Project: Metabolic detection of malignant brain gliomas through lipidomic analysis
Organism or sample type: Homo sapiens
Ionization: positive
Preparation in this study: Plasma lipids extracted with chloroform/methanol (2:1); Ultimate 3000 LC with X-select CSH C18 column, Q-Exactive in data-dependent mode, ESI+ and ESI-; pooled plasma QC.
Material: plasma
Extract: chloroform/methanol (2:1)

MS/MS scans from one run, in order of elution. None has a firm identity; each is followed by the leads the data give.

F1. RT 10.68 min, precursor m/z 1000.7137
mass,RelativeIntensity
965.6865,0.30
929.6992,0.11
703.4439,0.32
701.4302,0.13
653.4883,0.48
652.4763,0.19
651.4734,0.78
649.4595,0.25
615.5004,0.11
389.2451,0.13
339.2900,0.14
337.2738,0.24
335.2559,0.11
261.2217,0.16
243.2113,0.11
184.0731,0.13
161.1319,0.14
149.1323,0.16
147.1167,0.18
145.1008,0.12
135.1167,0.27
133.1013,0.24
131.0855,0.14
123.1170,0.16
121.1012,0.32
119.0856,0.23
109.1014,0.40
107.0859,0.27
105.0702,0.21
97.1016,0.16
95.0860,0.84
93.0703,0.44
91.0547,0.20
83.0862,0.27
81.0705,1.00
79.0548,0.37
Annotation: Precursor loses H2O + NH3 to 965.6865. Small ions: 147.1167 C11H15+, 135.1167 C10H15+, 133.1013 C10H13+, 131.0855 C10H11+, 123.1170 C9H15+, 121.1012 C9H13+, 119.0856 C9H11+, 109.1014 C8H13+, 107.0859 C8H11+, 105.0702 C8H9+, 97.1016 C7H13+, 95.0860 C7H11+, 93.0703 C7H9+, 91.0547 C7H7+, 83.0862 C6H11+, 81.0705 C6H9+, 79.0548 C6H7+. Commonly read as 91.0547 (benzyl or tropylium), though other structures fit.

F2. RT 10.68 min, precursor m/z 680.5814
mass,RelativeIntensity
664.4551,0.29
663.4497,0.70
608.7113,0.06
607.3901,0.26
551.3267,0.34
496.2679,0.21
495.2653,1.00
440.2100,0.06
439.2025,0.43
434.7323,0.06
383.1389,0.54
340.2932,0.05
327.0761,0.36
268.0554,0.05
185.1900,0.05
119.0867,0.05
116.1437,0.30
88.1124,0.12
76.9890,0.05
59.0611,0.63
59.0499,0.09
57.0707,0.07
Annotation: Ion formula probably C41H78NO6+. Another ion of the same compound would help confirm this. Much of the strong signal is not assigned to this ion.

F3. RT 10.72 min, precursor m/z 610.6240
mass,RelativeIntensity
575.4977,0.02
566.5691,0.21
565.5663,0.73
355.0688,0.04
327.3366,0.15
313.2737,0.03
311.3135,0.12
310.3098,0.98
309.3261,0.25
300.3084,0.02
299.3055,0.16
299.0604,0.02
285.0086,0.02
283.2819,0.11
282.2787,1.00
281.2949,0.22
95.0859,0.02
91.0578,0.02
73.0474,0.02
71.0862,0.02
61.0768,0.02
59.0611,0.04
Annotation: Formula candidates: C38H80N3O2+ 0.38. Precursor loses C2H7N to 565.5663.
